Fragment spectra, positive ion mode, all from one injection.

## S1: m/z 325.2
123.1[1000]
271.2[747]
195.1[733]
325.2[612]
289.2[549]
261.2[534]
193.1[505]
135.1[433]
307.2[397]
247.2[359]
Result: Likely formula C18H28O5 ([M+H]+, ion C18H29O5+). Estimated probability 0.76. RT 3.4 min.

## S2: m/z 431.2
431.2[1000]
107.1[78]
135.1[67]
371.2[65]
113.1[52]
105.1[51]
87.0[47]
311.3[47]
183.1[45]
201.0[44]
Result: Best ion formula, uncertain: C23H36NaO6+. This scan alone may not settle the call. Estimated probability 0.83. RT 4.2 min.

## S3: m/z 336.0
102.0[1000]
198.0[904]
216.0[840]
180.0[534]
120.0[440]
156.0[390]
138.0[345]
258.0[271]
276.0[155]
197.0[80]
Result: Likely inorganic or metal-containing ion. Estimated probability 0.80. RT 2.7 min.

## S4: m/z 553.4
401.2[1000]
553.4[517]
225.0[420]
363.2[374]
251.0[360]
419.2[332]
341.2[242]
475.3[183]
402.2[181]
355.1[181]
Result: Best ion formula, uncertain: C32H50NaO6+. This scan alone may not settle the call. RT 4.8 min.

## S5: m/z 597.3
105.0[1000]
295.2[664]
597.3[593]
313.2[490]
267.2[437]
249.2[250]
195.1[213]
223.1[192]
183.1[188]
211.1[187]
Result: Best ion formula, uncertain: C33H41O10+. This ion alone may not settle the call. Estimated probability 0.59. RT 3.6 min.

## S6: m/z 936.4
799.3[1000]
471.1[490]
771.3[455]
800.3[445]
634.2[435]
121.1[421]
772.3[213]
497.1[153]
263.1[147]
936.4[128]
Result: Likely formula C54H53N3O12 ([M+H]+, ion C54H54N3O12+). Estimated probability 0.87. RT 3.0 min.
Ranked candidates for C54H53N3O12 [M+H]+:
  COc1cc(C=C(Oc2cc3c(cc2OC)C=C(C(=O)NCCc2ccc(O)cc2)C(C(=O)NCCc2ccc(O)cc2)C3c2ccc(O)c(OC)c2)C(=O)NCCc2ccc(O)cc2)ccc1O 0.44
  COc1cc(C2Oc3c(OC)cc(C=C(Oc4ccc(C=CC(=O)NCCc5ccc(O)cc5)cc4OC)C(=O)NCCc4ccc(O)cc4)cc3C2C(=O)NCCc2ccc(O)cc2)ccc1O 0.08
  something else 0.48

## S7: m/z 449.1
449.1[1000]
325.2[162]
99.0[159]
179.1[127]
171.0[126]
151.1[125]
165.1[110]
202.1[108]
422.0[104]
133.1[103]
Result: Best ion formula, uncertain: C24H18N4NaO4+. This ion alone may not settle the call. RT 3.2 min.

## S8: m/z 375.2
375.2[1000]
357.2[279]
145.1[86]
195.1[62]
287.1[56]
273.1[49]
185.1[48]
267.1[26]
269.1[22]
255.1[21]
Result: Likely formula C19H28O6 ([M+Na]+, ion C19H28NaO6+). Estimated probability 0.75. RT 3.7 min.
Ranked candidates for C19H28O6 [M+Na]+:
  CCC(C)C(=O)OCC(O)(COC(=O)C(C)C)c1ccc(C)cc1O 0.06
  Cc1ccc(C(O)(COC(=O)CC(C)C)COC(=O)C(C)C)c(O)c1 0.03
  COC(C)(COC(=O)C(C)C)c1ccc(COC(=O)C(C)C)cc1O 0.03
  something else 0.88

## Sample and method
MS platform: Maxis II HD Bruker q-TOF
Study design: A library of pure natural product standards isolated from various species was analyzed by untargeted LC-MS/MS in positive ion mode to build spectral libraries. of 96-well plates were pooled by column, and blank runs are included.
Run type: standard
Data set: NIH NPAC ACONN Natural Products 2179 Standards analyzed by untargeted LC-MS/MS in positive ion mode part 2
